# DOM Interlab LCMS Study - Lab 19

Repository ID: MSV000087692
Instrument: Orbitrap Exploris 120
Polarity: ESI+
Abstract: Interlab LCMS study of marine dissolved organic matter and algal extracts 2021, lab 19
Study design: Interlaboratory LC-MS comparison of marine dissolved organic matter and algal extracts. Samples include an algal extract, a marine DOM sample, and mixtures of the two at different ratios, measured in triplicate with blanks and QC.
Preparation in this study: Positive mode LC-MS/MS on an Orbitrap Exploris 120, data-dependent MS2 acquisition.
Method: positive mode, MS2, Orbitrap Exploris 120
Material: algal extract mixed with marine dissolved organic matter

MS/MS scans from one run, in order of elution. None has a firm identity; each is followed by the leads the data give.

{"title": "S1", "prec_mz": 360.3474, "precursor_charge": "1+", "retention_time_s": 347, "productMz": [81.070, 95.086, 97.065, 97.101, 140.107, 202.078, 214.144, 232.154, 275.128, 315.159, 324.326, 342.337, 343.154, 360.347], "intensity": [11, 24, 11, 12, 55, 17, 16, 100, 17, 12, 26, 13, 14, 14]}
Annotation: Mass differences fit H2O to 342.337, 2 H2O to 324.326. By mass alone: 140.107 C8H14NO+, 97.101 C7H13+, 97.065 C6H9O+, 95.086 C7H11+, 81.070 C6H9+. No confident formula. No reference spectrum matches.

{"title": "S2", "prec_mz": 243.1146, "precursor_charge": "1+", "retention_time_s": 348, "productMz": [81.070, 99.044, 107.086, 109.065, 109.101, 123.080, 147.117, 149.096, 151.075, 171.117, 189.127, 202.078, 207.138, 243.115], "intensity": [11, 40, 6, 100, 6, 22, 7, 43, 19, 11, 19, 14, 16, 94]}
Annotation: Ion formula probably C13H20ClO2+. This spectrum alone may not be enough to confirm it.
Peaks: 81.070 = C6H9+ (C7H11ClO2 lost); 99.044 = C5H7O2+ (C8H13Cl lost); 107.086 = C8H11+ (C5H9ClO2 lost); 109.065 = C7H9O+ (C6H11ClO lost); 109.101 = C8H13+ (C5H7ClO2 lost); 147.117 = C11H15+ (C2H5ClO2 lost); 149.096 = C10H13O+ (C3H7ClO lost); 151.075 = C9H11O2+ (C4H9Cl lost); 171.117 = C13H15+ (H5ClO2 lost); 189.127 = C13H17O+ (H3ClO lost); 207.138 = C13H19O2+ (HCl lost); 243.115 = C13H20ClO2+ precursor

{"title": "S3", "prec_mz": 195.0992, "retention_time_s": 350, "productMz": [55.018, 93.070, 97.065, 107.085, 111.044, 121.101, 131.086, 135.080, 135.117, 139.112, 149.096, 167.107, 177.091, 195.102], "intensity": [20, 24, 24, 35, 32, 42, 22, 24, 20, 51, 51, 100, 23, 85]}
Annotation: By mass alone: 139.112 C9H15O+, 97.065 C6H9O+, 55.018 C3H3O+. No confident formula. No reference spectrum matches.

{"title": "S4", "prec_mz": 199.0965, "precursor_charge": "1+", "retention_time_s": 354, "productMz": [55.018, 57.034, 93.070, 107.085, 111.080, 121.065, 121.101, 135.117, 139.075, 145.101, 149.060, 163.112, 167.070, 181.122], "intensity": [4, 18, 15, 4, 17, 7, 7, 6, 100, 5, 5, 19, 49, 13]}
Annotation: Likely formula C10H14O4 ([M+H]+, ion C10H15O4+).
Peaks: 57.034 = C3H5O+ (C7H10O3 lost); 93.070 = C7H9+ (C3H6O4 lost); 111.080 = C7H11O+ (C3H4O3 lost); 121.065 = C8H9O+ (C2H6O3 lost); 139.075 = C8H11O2+ (C2H4O2 lost); 149.060 = C9H9O2+ (CH6O2 lost); 167.070 = C9H11O3+ (CH4O lost)

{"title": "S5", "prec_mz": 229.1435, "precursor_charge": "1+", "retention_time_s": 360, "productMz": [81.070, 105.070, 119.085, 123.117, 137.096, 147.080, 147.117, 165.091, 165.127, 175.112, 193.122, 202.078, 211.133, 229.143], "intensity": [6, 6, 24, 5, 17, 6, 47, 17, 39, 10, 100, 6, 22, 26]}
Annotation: Probably FA 12:2;O2, C12H20O4, as [M+H]+.
Peaks: 81.070 = C6H9+ (C6H12O4 lost); 105.070 = C8H9+ (C4H12O4 lost); 119.085 = C9H11+ (C3H10O4 lost); 147.080 = C10H11O+ (C2H10O3 lost); 147.117 = C11H15+ (CH6O4 lost); 165.091 = C10H13O2+ (C2H8O2 lost); 165.127 = C11H17O+ (CH2O2 + H2O lost); 175.112 = C12H15O+ (3 H2O lost); 193.122 = C12H17O2+ (2 H2O lost); 211.133 = C12H19O3+ (H2O lost); 229.143 = C12H21O4+ precursor

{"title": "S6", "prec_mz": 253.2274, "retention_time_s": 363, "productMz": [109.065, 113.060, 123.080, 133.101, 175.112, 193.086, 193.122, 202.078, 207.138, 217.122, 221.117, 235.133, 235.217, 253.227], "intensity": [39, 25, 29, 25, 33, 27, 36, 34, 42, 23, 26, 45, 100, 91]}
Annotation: Ion formula probably C15H29N2O+. This spectrum alone may not be enough to confirm it.

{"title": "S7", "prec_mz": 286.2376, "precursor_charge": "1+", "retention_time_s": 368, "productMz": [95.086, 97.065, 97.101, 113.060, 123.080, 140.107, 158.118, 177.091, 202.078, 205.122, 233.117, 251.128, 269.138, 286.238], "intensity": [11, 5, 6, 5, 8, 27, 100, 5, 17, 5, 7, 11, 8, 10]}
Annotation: Ion formula probably C16H32NO3+. This spectrum alone may not be enough to confirm it.
Peaks: 95.086 = C7H11+ (C9H21NO3 lost); 97.065 = C6H9O+ (C10H23NO2 lost); 97.101 = C7H13+ (C9H19NO3 lost); 113.060 = C6H9O2+ (C10H23NO lost); 140.107 = C8H14NO+ (C8H18O2 lost); 158.118 = C8H16NO2+ (C8H16O lost); 286.238 = C16H32NO3+ precursor

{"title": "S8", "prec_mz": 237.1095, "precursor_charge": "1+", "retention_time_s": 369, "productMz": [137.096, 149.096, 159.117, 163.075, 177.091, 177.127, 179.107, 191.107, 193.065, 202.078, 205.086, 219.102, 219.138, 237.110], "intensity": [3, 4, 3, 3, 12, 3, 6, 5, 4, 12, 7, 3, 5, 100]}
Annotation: Likely formula C11H18O4 ([M+Na]+, ion C11H18NaO4+). This ion alone may not settle the call.
Peaks: 149.096 = C10H13O+ (CH5NaO3 lost); 163.075 = C10H11O2+ (CH7NaO2 lost); 177.091 = C11H13O2+ (H5NaO2 lost); 179.107 = C11H15O2+ (H3NaO2 lost); 237.110 = C11H18NaO4+ precursor

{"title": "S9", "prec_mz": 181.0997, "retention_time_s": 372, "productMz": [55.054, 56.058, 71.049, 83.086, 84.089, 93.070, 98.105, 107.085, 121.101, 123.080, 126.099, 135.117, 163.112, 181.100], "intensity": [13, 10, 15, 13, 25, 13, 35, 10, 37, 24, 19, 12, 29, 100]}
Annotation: By mass alone: 107.085 C8H11+, 93.070 C7H9+, 55.054 C4H7+. No confident formula. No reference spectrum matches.

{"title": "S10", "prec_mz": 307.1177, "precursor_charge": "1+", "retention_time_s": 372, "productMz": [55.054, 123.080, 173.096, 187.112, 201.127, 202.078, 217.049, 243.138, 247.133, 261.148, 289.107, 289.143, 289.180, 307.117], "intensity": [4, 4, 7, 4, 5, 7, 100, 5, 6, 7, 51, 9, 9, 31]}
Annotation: Ion formula probably C16H19O6+. This spectrum alone may not be enough to confirm it.
Peaks: 55.054 = C4H7+; 173.096 = C12H13O+ (C4H6O5 lost); 187.112 = C13H15O+ (C3H4O5 lost); 201.127 = C14H17O+ (C2H2O5 lost); 217.049 = C12H9O4+ (C4H10O2 lost); 289.107 = C16H17O5+ (H2O lost); 307.117 = C16H19O6+ precursor

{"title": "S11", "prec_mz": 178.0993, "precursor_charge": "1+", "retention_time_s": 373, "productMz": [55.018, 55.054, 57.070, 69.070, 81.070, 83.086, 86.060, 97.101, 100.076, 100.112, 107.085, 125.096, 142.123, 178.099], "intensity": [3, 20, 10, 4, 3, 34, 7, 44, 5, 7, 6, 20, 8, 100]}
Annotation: Tentatively 8-chlorooctanamide, NC(=O)CCCCCCCCl (C8H16ClNO, [M+H]+).
Structure candidates for C8H16ClNO [M+H]+, most likely first: 62% 8-chlorooctanamide, NC(=O)CCCCCCCCl; 38% none of these
Peaks: 55.018 = C3H3O+ (C5H14ClN lost); 55.054 = C4H7+ (C4H10ClNO lost); 57.070 = C4H9+ (C4H8ClNO lost); 69.070 = C5H9+ (C3H8ClNO lost); 81.070 = C6H9+ (C2H8ClNO lost); 83.086 = C6H11+ (C2H6ClNO lost); 86.060 = C4H8NO+ (C4H9Cl lost); 97.101 = C7H13+ (CH4ClNO lost); 100.076 = C5H10NO+ (C3H7Cl lost); 100.112 = C6H14N+ (C2H3ClO lost); 142.123 = C8H16NO+ (HCl lost); 178.099 = C8H17ClNO+ precursor

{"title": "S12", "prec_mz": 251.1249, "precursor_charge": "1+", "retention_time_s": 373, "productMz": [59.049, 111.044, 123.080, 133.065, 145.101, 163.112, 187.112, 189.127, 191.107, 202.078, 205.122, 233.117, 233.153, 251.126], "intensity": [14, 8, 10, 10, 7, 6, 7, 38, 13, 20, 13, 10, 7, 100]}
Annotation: Likely formula C12H20O4 ([M+Na]+, ion C12H20NaO4+). This scan alone may not settle the call.
Peaks: 59.049 = C3H7O+ (C9H13NaO3 lost); 111.044 = C6H7O2+ (C6H13NaO2 lost); 133.065 = C9H9O+ (C3H11NaO3 lost); 145.101 = C11H13+ (CH7NaO4 lost); 163.112 = C11H15O+ (CH5NaO3 lost); 191.107 = C12H15O2+ (H5NaO2 lost); 251.126 = C12H20NaO4+ precursor

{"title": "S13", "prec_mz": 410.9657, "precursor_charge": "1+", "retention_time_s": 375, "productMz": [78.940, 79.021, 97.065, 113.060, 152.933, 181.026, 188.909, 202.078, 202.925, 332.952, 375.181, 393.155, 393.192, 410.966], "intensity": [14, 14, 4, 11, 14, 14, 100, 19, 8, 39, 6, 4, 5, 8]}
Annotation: Reads as inorganic or metal-containing ion.

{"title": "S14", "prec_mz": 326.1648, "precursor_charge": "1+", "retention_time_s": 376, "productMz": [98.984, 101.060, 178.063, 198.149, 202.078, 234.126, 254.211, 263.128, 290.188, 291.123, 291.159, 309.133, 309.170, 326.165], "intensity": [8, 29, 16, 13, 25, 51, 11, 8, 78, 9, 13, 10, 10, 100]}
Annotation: Mass differences fit HCl to 290.188. By mass alone: 101.060 C5H9O2+. No confident formula. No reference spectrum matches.

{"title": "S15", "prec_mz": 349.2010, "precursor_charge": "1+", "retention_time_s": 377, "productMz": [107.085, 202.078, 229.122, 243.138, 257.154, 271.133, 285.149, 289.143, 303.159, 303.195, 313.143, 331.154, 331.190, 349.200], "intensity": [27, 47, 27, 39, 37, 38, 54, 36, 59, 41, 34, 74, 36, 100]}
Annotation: Likely formula C20H28O5 ([M+H]+, ion C20H29O5+).
Peaks: 107.085 = C8H11+; 229.122 = C15H17O2+ (C5H12O3 lost); 243.138 = C16H19O2+ (C4H10O3 lost); 257.154 = C17H21O2+ (C3H8O3 lost); 271.133 = C17H19O3+ (C3H10O2 lost); 285.149 = C18H21O3+ (C2H8O2 lost); 289.143 = C17H21O4+ (C3H8O lost); 303.159 = C18H23O4+ (C2H6O lost); 303.195 = C19H27O3+ (CH2O2 lost); 331.190 = C20H27O4+ (H2O lost); 349.200 = C20H29O5+ precursor

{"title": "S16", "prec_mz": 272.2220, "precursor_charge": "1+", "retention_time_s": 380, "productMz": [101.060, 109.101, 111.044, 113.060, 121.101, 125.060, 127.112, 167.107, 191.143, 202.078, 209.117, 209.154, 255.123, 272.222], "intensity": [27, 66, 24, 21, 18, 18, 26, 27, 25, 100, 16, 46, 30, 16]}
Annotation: Ion formula probably C15H30NO3+.
Peaks: 101.060 = C5H9O2+ (C10H21NO lost); 109.101 = C8H13+ (C7H17NO3 lost); 111.044 = C6H7O2+ (C9H23NO lost); 113.060 = C6H9O2+ (C9H21NO lost); 125.060 = C7H9O2+ (C8H21NO lost); 127.112 = C8H15O+ (C7H15NO2 lost); 191.143 = C13H19O+ (C2H11NO2 lost); 209.154 = C13H21O2+ (C2H9NO lost); 272.222 = C15H30NO3+ precursor

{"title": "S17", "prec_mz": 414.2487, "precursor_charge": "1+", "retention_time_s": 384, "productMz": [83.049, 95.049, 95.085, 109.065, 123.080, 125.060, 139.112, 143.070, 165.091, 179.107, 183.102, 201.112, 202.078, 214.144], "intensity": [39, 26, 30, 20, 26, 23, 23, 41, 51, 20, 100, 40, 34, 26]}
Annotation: Likely formula C21H35NO7 ([M+H]+, ion C21H36NO7+).
Peaks: 83.049 = C5H7O+; 95.049 = C6H7O+; 95.085 = C7H11+; 109.065 = C7H9O+; 125.060 = C7H9O2+; 139.112 = C9H15O+; 143.070 = C7H11O3+; 165.091 = C10H13O2+; 179.107 = C11H15O2+; 183.102 = C10H15O3+; 201.112 = C10H17O4+; 214.144 = C11H20NO3+

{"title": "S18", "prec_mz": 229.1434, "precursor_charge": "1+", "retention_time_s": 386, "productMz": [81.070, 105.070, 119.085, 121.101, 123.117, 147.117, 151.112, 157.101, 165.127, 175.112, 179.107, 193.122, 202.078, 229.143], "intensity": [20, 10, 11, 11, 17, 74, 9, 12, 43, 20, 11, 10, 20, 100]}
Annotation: Probably FA 12:2;O2, C12H20O4, as [M+H]+.
Peaks: 81.070 = C6H9+ (C6H12O4 lost); 105.070 = C8H9+ (C4H12O4 lost); 119.085 = C9H11+ (C3H10O4 lost); 147.117 = C11H15+ (CH6O4 lost); 151.112 = C10H15O+ (C2H6O3 lost); 157.101 = C12H13+ (H8O4 lost); 165.127 = C11H17O+ (CH2O2 + H2O lost); 175.112 = C12H15O+ (3 H2O lost); 179.107 = C11H15O2+ (CH6O2 lost); 193.122 = C12H17O2+ (2 H2O lost); 229.143 = C12H21O4+ precursor

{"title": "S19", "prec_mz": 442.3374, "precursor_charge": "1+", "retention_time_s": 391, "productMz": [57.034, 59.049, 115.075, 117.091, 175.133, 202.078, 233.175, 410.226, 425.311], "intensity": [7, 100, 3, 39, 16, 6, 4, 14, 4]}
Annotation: Likely PPG (7), CC(O)COC(C)COC(C)COC(C)COC(C)COC(C)COC(C)CO (C21H44O8, [M+NH4]+). Class: Organooxygen compounds.
Structure candidates for C21H44O8 [M+NH4]+, most likely first: 85% PPG (7), CC(O)COC(C)COC(C)COC(C)COC(C)COC(C)COC(C)CO; 3% CC(O)COCC(C)OCC(C)OCC(C)OCC(C)OCC(C)OCC(C)O; 12% none of these
Peaks: 57.034 = C3H5O+; 59.049 = C3H7O+; 117.091 = C6H13O2+; 175.133 = C9H19O3+; 233.175 = C12H25O4+; 425.311 = C21H45O8+ (NH3 lost)

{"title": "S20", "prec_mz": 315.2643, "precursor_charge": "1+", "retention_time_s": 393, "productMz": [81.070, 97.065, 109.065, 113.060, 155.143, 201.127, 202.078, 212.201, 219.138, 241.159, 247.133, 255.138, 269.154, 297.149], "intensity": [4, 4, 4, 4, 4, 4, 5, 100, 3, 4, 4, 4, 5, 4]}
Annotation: Tentatively 2-[3-(decanoylamino)propyl-dimethylazaniumyl]acetate, CCCCCCCCCC(=O)NCCC[N+](C)(C)CC(=O)[O-] (C17H34N2O3, [M+H]+).
Structure candidates for C17H34N2O3 [M+H]+, most likely first: 67% 2-[3-(decanoylamino)propyl-dimethylazaniumyl]acetate, CCCCCCCCCC(=O)NCCC[N+](C)(C)CC(=O)[O-]; 33% none of these
Peaks: 212.201 = C13H26NO+ (C4H9NO2 lost)

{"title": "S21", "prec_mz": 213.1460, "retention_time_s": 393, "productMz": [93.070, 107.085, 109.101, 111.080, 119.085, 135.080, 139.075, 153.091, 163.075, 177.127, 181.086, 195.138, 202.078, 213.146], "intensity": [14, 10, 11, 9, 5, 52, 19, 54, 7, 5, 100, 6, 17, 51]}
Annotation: By mass alone: 153.091 C9H13O2+, 139.075 C8H11O2+. No confident formula. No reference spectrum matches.

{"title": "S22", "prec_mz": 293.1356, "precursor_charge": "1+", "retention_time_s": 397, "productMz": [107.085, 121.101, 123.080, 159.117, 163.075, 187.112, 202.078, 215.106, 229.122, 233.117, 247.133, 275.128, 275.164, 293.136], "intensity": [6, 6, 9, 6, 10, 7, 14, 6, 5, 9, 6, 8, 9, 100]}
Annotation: Ion formula probably C14H22NaO5+. This ion alone may not settle the call.
Peaks: 107.085 = C8H11+ (C6H11NaO5 lost); 159.117 = C12H15+ (C2H7NaO5 lost); 163.075 = C10H11O2+ (C4H11NaO3 lost); 187.112 = C13H15O+ (CH7NaO4 lost); 215.106 = C14H15O2+ (H7NaO3 lost); 233.117 = C14H17O3+ (H5NaO2 lost); 293.136 = C14H22NaO5+ precursor

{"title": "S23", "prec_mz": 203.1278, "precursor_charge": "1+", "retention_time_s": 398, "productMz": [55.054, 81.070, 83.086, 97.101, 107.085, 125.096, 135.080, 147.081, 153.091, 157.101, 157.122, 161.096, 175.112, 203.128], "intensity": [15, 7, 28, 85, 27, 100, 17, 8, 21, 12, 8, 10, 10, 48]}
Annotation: [M+H]+ of C10H18O4; a weak lead is COC(=O)CCCCCCCC(=O)O or something close to it.
Structure candidates for C10H18O4 [M+H]+, most likely first: 38% COC(=O)CCCCCCCC(=O)O; 9% Sebacic acid, O=C(O)CCCCCCCCC(=O)O; 53% none of these
Peaks: 55.054 = C4H7+ (C6H12O4 lost); 81.070 = C6H9+ (C4H10O4 lost); 83.086 = C6H11+ (C4H8O4 lost); 97.101 = C7H13+ (C3H6O4 lost); 107.085 = C8H11+ (C2H8O4 lost); 125.096 = C8H13O+ (C2H6O3 lost); 135.080 = C9H11O+ (CH8O3 lost); 153.091 = C9H13O2+ (CH6O2 lost); 157.122 = C9H17O2+ (CH2O2 lost); 203.128 = C10H19O4+ precursor

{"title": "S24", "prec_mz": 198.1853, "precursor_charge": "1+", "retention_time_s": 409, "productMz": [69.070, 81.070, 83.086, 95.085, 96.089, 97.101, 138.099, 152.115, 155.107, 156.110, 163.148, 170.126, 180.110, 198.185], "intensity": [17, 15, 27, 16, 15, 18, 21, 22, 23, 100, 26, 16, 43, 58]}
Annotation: Composition C12H24NO+; not identified further.

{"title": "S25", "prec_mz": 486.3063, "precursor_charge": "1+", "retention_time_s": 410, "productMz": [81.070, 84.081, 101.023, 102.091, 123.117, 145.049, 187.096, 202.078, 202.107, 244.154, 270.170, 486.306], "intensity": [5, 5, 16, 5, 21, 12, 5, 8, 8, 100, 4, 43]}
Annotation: Ion formula probably C25H44NO8+.
Structure candidates for C25H43NO8 [M+H]+, most likely first: 11% CC(C)OC(=O)CCC(=O)OCCN1C(C)(C)CC(OC(=O)CCC(=O)OC(C)C)CC1(C)C (in silico); 89% none of these
Peaks: 81.070 = C6H9+; 84.081 = C5H10N+; 101.023 = C4H5O3+; 102.091 = C5H12NO+; 145.049 = C6H9O4+; 187.096 = C9H15O4+; 202.107 = C9H16NO4+; 244.154 = C12H22NO4+; 270.170 = C14H24NO4+; 486.306 = C25H44NO8+ precursor

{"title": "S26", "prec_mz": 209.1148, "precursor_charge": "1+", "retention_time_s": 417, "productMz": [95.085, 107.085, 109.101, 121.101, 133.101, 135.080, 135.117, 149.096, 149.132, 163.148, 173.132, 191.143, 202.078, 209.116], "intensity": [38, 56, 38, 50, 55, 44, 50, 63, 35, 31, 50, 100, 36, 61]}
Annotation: Likely formula C10H18O3 ([M+Na]+, ion C10H18NaO3+).
Peaks: 95.085 = C7H11+ (C3H7NaO3 lost); 107.085 = C8H11+ (C2H7NaO3 lost); 109.101 = C8H13+ (C2H5NaO3 lost); 133.101 = C10H13+ (H5NaO3 lost); 135.080 = C9H11O+ (CH7NaO2 lost); 135.117 = C10H15+ (H3NaO3 lost); 149.096 = C10H13O+ (H5NaO2 lost); 209.116 = C10H18NaO3+ precursor

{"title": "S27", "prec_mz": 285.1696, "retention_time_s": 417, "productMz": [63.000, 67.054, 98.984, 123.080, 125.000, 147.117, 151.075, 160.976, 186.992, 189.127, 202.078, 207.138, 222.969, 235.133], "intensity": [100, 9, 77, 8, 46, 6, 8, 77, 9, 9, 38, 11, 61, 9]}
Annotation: Likely calcium adduct ion: CaC10H28N3O2Na+.

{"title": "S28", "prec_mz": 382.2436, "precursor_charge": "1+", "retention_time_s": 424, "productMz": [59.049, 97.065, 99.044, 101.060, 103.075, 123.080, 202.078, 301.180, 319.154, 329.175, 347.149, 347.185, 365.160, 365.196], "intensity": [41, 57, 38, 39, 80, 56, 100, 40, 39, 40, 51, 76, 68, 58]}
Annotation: Likely formula C17H32O8 ([M+NH4]+, ion C17H36NO8+). This scan alone may not settle the call.
Peaks: 59.049 = C3H7O+; 97.065 = C6H9O+; 99.044 = C5H7O2+; 101.060 = C5H9O2+; 103.075 = C5H11O2+

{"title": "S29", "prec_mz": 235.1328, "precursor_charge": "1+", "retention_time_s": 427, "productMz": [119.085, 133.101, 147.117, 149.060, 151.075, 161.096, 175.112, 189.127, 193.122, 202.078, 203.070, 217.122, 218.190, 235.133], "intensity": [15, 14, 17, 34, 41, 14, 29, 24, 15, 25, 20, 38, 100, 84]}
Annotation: Composition C14H19O3+; not identified further.
Peaks: 119.085 = C9H11+ (C5H8O3 lost); 133.101 = C10H13+ (C4H6O3 lost); 147.117 = C11H15+ (C3H4O3 lost); 149.060 = C9H9O2+ (C5H10O lost); 151.075 = C9H11O2+ (C5H8O lost); 161.096 = C11H13O+ (C3H6O2 lost); 175.112 = C12H15O+ (C2H4O2 lost); 189.127 = C13H17O+ (CH2O2 lost); 193.122 = C12H17O2+ (C2H2O lost); 217.122 = C14H17O2+ (H2O lost); 235.133 = C14H19O3+ precursor
